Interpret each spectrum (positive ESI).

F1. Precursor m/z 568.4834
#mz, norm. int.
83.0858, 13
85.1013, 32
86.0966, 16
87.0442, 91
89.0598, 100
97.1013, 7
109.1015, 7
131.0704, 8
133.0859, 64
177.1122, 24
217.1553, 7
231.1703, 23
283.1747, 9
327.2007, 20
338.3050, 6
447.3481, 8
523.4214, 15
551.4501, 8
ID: Small ions: 131.0704 C6H11O3+, 109.1015 C8H13+, 97.1013 C7H13+, 89.0598 C4H9O2+, 87.0442 C4H7O2+, 86.0966 C5H12N+, 85.1013 C6H13+, 83.0858 C6H11+. Often a marker: 89.0598 (polyethylene glycol unit), 86.0966 (leucine or isoleucine immonium); isomers are possible. Elutes at 5.7 min.

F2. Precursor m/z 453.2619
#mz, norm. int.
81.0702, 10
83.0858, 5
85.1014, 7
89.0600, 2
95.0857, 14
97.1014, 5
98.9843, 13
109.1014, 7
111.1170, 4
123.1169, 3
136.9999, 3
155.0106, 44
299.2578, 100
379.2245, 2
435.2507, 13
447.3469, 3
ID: Best ion formula, uncertain: C21H42O8P+. Class: Glycerophospholipids. Elutes at 5.0 min.
Fragment ions: 81.0702 = C6H9+; 83.0858 = C6H11+; 85.1014 = C6H13+; 95.0857 = C7H11+; 97.1014 = C7H13+; 98.9843 = H4O4P+; 109.1014 = C8H13+; 155.0106 = C3H8O5P+; 299.2578 = C18H35O3+ (loss of C3H7O5P); 435.2507 = C21H40O7P+ (loss of H2O)

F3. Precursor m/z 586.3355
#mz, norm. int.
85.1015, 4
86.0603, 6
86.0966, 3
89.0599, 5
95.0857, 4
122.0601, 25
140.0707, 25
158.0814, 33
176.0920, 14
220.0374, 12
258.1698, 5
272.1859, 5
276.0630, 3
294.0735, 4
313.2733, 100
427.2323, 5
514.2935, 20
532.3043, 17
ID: Likely formula C26H52NO11P ([M+H]+, ion C26H53NO11P+). Elutes at 5.1 min.
Fragment ions: 86.0603 = C4H8NO+; 89.0599 = C4H9O2+; 95.0857 = C7H11+; 122.0601 = C7H8NO+; 140.0707 = C7H10NO2+; 158.0814 = C7H12NO3+; 176.0920 = C7H14NO4+; 220.0374 = C7H11NO5P+; 258.1698 = C13H24NO4+; 272.1859 = C14H26NO4+; 313.2733 = C19H37O3+; 514.2935 = C26H45NO7P+ (loss of H8O4); 532.3043 = C26H47NO8P+ (loss of 3 H2O)

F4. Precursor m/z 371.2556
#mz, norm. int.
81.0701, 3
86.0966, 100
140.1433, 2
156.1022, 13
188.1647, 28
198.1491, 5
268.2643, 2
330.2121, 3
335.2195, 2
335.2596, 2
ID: Formula candidates: C19H35N2O5+ (87% of fragment height). Small ions: 156.1022 C8H14NO2+, 86.0966 C5H12N+. Often a marker: 86.0966 (leucine or isoleucine immonium); isomers are possible. Elutes at 5.1 min.

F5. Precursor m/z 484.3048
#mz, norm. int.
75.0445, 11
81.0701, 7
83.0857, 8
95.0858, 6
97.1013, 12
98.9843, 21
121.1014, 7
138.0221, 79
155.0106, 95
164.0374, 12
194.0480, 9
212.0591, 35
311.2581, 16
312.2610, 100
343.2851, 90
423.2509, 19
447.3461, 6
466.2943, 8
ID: The ion is C22H47NO8P+. Class: Glycerophospholipids. This scan alone may not settle the call. Elutes at 5.0 min.
Fragment ions: 75.0445 = C3H7O2+; 81.0701 = C6H9+; 83.0857 = C6H11+; 95.0858 = C7H11+; 97.1013 = C7H13+; 98.9843 = H4O4P+; 121.1014 = C9H13+; 155.0106 = C3H8O5P+; 212.0591 = C10H13O3P+•; 311.2581 = C19H35O3+ (loss of C3H12NO5P); 343.2851 = C20H39O4+ (loss of C2H8NO4P); 423.2509 = C20H40O7P+ (loss of C2H7NO); 466.2943 = C22H45NO7P+ (loss of H2O)

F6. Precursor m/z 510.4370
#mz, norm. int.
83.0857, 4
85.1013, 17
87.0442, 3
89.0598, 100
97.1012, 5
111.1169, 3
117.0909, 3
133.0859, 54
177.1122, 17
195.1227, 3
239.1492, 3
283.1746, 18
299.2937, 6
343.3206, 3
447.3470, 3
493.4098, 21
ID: [M+NH4]+ of C27H56O7; a weak lead is CCCCCCCCCCCCCCCOCCOCCOCCOCCOCCOCCO or something close to it. Class: Organooxygen compounds. Elutes at 5.8 min.
Ranked candidates for C27H56O7 [M+NH4]+: CCCCCCCCCCCCCCCOCCOCCOCCOCCOCCOCCO 0.51; none of these 0.49
Fragment ions: 85.1013 = C6H13+; 97.1012 = C7H13+; 283.1746 = C12H27O7+; 493.4098 = C27H57O7+ (loss of NH3)

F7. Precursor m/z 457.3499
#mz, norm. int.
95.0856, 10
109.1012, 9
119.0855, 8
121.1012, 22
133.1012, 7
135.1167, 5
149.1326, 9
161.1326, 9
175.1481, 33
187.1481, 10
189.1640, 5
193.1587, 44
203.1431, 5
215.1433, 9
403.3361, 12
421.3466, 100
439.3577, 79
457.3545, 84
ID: Small ions: 161.1326 C12H17+, 149.1326 C11H17+, 135.1167 C10H15+, 133.1012 C10H13+, 121.1012 C9H13+, 119.0855 C9H11+, 109.1012 C8H13+, 95.0856 C7H11+. Elutes at 5.7 min.

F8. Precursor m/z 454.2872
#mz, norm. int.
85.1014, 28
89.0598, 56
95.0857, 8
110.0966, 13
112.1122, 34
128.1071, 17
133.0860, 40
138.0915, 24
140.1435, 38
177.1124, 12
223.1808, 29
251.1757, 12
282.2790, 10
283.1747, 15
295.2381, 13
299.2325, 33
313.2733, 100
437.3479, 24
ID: Small ions: 140.1435 C9H18N+, 138.0915 C8H12NO+, 112.1122 C7H14N+, 110.0966 C7H12N+, 95.0857 C7H11+, 89.0598 C4H9O2+, 85.1014 C6H13+. Often a marker: 89.0598 (polyethylene glycol unit); isomers are possible. Elutes at 5.2 min.

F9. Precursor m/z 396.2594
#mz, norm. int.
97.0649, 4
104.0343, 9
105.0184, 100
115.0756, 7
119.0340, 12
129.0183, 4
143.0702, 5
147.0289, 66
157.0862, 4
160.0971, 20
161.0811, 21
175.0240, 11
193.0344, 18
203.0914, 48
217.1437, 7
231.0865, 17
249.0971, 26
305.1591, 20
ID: Best ion formula, uncertain: C18H38NO8+. Elutes at 5.0 min.
Fragment ions: 104.0343 = C3H6NO3+; 105.0184 = C3H5O4+; 115.0756 = C6H11O2+; 119.0340 = C4H7O4+; 143.0702 = C7H11O3+; 147.0289 = C5H7O5+; 157.0862 = C8H13O3+; 160.0971 = C7H14NO3+; 161.0811 = C7H13O4+; 175.0240 = C6H7O6+; 193.0344 = C6H9O7+; 203.0914 = C9H15O5+ (loss of C9H23NO3); 217.1437 = C11H21O4+ (loss of C7H17NO4)

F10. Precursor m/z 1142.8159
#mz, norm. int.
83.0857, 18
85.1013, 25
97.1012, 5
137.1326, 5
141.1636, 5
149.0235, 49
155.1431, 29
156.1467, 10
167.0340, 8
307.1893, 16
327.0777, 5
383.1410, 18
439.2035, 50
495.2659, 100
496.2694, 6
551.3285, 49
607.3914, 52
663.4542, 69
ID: Small ions: 97.1012 C7H13+, 85.1013 C6H13+, 83.0857 C6H11+. Elutes at 5.8 min.

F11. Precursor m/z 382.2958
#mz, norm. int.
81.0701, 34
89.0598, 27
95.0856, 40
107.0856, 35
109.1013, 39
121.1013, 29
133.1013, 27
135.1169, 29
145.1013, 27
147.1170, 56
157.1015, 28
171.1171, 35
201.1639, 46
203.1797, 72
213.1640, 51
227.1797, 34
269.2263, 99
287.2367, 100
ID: Likely formula C22H36O4 ([M+NH4]+, ion C22H40NO4+). Elutes at 5.0 min.
Fragment ions: 81.0701 = C6H9+; 95.0856 = C7H11+; 107.0856 = C8H11+; 109.1013 = C8H13+; 121.1013 = C9H13+; 133.1013 = C10H13+; 135.1169 = C10H15+; 145.1013 = C11H13+; 147.1170 = C11H15+; 157.1015 = C12H13+; 171.1171 = C13H15+; 201.1639 = C15H21+ (loss of C7H19NO4); 203.1797 = C15H23+ (loss of C7H17NO4); 269.2263 = C20H29+ (loss of C2H11NO4); 287.2367 = C20H31O+ (loss of C2H9NO3)

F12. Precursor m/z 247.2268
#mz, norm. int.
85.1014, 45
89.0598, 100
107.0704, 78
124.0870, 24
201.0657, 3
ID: [M+H]+ of C14H30O3; a weak lead is 2-(2-decoxyethoxy)ethanol, CCCCCCCCCCOCCOCCO or something close to it. Class: Organooxygen compounds. Elutes at 5.2 min.
Ranked candidates for C14H30O3 [M+H]+: 2-(2-decoxyethoxy)ethanol, CCCCCCCCCCOCCOCCO 0.61; 2-[2-(8-methylnonoxy)ethoxy]ethanol, CC(C)CCCCCCCOCCOCCO 0.05; none of these 0.34
Fragment ions: 85.1014 = C6H13+ (loss of C8H18O3); 107.0704 = C4H11O3+ (loss of C10H20)

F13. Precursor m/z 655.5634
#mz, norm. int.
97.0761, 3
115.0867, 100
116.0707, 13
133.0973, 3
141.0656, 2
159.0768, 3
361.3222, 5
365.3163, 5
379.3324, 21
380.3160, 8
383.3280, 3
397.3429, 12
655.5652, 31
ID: Likely formula C38H74N2O6 ([M+H]+, ion C38H75N2O6+). Class: Carboxylic acids and derivatives. Elutes at 5.2 min.
Ranked candidates for C38H74N2O6 [M+H]+: CC(C)CCCCCCCCCCCCC(CC(=O)NC(CCCN)C(=O)O)OC(=O)CC(O)CCCCCCCCCC(C)C (in silico) 0.09; CC(C)CCCCCCCCCCCC(O)CC(=O)NC(CCCN)C(=O)OC(CCCCCCCCCCC(C)C)CC(=O)O (in silico) 0.03; none of these 0.88
Fragment ions: 115.0867 = C5H11N2O+; 116.0707 = C5H10NO2+; 365.3163 = C22H41N2O2+; 379.3324 = C23H43N2O2+; 380.3160 = C23H42NO3+; 397.3429 = C23H45N2O3+; 655.5652 = C38H75N2O6+ (precursor)

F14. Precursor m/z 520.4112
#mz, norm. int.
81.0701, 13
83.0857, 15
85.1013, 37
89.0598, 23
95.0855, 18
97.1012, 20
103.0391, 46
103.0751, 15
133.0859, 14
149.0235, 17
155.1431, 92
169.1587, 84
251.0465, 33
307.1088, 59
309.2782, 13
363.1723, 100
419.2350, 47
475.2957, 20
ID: Small ions: 103.0391 C4H7O3+, 97.1012 C7H13+, 95.0855 C7H11+, 89.0598 C4H9O2+, 85.1013 C6H13+, 83.0857 C6H11+, 81.0701 C6H9+. Often a marker: 89.0598 (polyethylene glycol unit); isomers are possible. Elutes at 5.9 min.

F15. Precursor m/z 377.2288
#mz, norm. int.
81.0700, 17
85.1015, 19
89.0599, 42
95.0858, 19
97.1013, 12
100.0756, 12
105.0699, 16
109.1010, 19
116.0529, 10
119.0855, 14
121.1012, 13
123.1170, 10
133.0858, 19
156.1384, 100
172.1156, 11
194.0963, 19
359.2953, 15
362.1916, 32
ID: Small ions: 123.1170 C9H15+, 121.1012 C9H13+, 119.0855 C9H11+, 109.1010 C8H13+, 105.0699 C8H9+, 97.1013 C7H13+, 95.0858 C7H11+, 89.0599 C4H9O2+, 85.1015 C6H13+, 81.0700 C6H9+. Often a marker: 89.0599 (polyethylene glycol unit); isomers are possible. Elutes at 5.7 min.

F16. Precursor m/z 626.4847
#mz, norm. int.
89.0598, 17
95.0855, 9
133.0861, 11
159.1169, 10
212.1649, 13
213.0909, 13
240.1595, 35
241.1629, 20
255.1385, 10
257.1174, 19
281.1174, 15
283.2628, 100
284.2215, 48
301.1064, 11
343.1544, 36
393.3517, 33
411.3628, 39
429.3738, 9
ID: The ion is C32H68NO10+. Class: Fatty Acyls. This scan alone may not settle the call. Elutes at 5.8 min.
Fragment ions: 89.0598 = C4H9O2+; 95.0855 = C7H11+; 133.0861 = C6H13O3+; 159.1169 = C12H15+; 212.1649 = C12H22NO2+; 213.0909 = C14H13O2+; 240.1595 = C13H22NO3+; 255.1385 = C17H19O2+; 257.1174 = C16H17O3+; 283.2628 = C18H35O2+; 284.2215 = C16H30NO3+

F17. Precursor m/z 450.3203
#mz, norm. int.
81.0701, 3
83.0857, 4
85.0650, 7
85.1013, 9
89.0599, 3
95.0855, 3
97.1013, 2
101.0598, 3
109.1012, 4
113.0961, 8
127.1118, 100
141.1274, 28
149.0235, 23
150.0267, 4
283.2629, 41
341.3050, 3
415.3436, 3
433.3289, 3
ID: Best ion formula, uncertain: C26H44NO5+. This scan alone may not settle the call. Elutes at 5.8 min.
Fragment ions: 85.0650 = C5H9O+; 85.1013 = C6H13+; 113.0961 = C7H13O+; 127.1118 = C8H15O+; 141.1274 = C9H17O+; 149.0235 = C8H5O3+; 283.2629 = C18H35O2+ (loss of C8H9NO3)

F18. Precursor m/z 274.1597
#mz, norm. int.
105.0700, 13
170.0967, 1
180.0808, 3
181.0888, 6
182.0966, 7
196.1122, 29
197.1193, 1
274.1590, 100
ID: Tentatively N-phenyl-2-(1-phenylethyl)aniline, CC(c1ccccc1)c1ccccc1Nc1ccccc1 (C20H19N, [M+H]+). Class: Benzene and substituted derivatives. Elutes at 5.5 min.
Ranked candidates for C20H19N [M+H]+: N-phenyl-2-(1-phenylethyl)aniline, CC(c1ccccc1)c1ccccc1Nc1ccccc1 0.67; none of these 0.33
Fragment ions: 105.0700 = C8H9+ (loss of C12H11N); 180.0808 = C13H10N+ (loss of C7H10); 181.0888 = C13H11N+•; 182.0966 = C13H12N+ (loss of C7H8); 196.1122 = C14H14N+ (loss of C6H6); 274.1590 = C20H20N+ (precursor)

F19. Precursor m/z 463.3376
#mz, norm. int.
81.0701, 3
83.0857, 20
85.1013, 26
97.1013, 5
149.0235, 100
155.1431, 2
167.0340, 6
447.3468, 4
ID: Small ions: 85.1013 C6H13+, 83.0857 C6H11+. Elutes at 5.8 min.

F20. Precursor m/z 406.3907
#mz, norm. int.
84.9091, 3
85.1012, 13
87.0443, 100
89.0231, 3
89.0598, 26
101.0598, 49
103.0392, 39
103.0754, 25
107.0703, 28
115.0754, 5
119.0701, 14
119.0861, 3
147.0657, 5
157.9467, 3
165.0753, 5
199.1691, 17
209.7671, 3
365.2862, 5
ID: Small ions: 119.0701 C5H11O3+, 107.0703 C4H11O3+, 103.0392 C4H7O3+, 101.0598 C5H9O2+, 89.0598 C4H9O2+, 87.0443 C4H7O2+, 85.1012 C6H13+. Often a marker: 89.0598 (polyethylene glycol unit); isomers are possible. Elutes at 5.9 min.

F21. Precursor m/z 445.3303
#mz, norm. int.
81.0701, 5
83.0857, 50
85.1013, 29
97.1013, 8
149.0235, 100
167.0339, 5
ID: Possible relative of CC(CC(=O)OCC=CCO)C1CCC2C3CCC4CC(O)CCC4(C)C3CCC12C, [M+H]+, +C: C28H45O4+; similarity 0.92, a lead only. Formula candidates: C28H45O4+ (100% of fragment height). Top candidate: [M+H]+ of C28H44O4. If C28H45O4+: peaks explained: 167.0339 C8H7O4+, 149.0235 C8H5O3+, 97.1013 C7H13+, 85.1013 C6H13+, 83.0857 C6H11+, 81.0701 C6H9+. Elutes at 5.8 min.

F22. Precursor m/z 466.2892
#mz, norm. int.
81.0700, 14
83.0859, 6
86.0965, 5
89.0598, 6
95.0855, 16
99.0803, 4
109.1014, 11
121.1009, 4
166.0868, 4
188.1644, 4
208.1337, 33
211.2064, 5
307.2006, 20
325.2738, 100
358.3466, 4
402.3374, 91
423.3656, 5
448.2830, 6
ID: Small ions: 109.1014 C8H13+, 95.0855 C7H11+, 89.0598 C4H9O2+, 86.0965 C5H12N+, 83.0859 C6H11+, 81.0700 C6H9+. Elutes at 5.1 min.

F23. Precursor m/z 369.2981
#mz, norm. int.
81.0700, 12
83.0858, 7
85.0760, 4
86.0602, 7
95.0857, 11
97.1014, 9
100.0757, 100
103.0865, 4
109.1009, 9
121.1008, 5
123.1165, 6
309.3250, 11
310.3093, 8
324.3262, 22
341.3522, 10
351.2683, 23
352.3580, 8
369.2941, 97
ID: The ion is C20H42NaO4+. This ion alone may not settle the call. Elutes at 5.8 min.

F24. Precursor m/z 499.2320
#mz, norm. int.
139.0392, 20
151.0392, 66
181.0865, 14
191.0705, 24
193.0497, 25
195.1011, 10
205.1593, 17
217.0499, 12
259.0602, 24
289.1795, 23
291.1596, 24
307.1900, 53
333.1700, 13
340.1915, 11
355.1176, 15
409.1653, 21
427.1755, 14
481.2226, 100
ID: Best ion formula, uncertain: C28H35O8+. Elutes at 5.0 min.
Fragment ions: 139.0392 = C7H7O3+; 151.0392 = C8H7O3+; 181.0865 = C10H13O3+; 191.0705 = C11H11O3+; 193.0497 = C10H9O4+; 195.1011 = C11H15O3+; 205.1593 = C14H21O+; 217.0499 = C12H9O4+; 259.0602 = C14H11O5+; 289.1795 = C18H25O3+; 291.1596 = C17H23O4+; 307.1900 = C18H27O4+ (loss of C10H8O4); 333.1700 = C19H25O5+ (loss of C9H10O3); 355.1176 = C20H19O6+ (loss of C8H16O2); 409.1653 = C24H25O6+ (loss of C4H10O2); 427.1755 = C24H27O7+ (loss of C4H8O); 481.2226 = C28H33O7+ (loss of H2O)

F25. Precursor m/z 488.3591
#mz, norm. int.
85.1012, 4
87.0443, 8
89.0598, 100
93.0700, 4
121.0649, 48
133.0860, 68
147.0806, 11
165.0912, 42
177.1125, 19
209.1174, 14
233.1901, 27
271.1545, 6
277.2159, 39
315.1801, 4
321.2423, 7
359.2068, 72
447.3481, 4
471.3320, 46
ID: [M+NH4]+ of C26H46O7, probably CC(C)(C)CC(C)(C)c1ccc(OCCOCCOCCOCCOCCOCCO)cc1. Class: Benzene and substituted derivatives. Elutes at 5.3 min.
Ranked candidates for C26H46O7 [M+NH4]+: CC(C)(C)CC(C)(C)c1ccc(OCCOCCOCCOCCOCCOCCO)cc1 0.78; none of these 0.22
Fragment ions: 87.0443 = C4H7O2+; 93.0700 = C7H9+; 121.0649 = C8H9O+; 147.0806 = C10H11O+; 165.0912 = C10H13O2+; 209.1174 = C12H17O3+; 233.1901 = C16H25O+; 271.1545 = C14H23O5+; 315.1801 = C16H27O6+ (loss of C10H23NO); 359.2068 = C18H31O7+ (loss of C8H19N); 471.3320 = C26H47O7+ (loss of NH3)

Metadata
Species: Amycolatopsis
Mass spectrometer: Q-Exactive
Study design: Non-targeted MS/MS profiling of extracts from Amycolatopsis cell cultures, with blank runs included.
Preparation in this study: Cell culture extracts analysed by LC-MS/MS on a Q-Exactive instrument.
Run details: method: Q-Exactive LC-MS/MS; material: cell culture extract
Project: Amycolatopsis Extracts
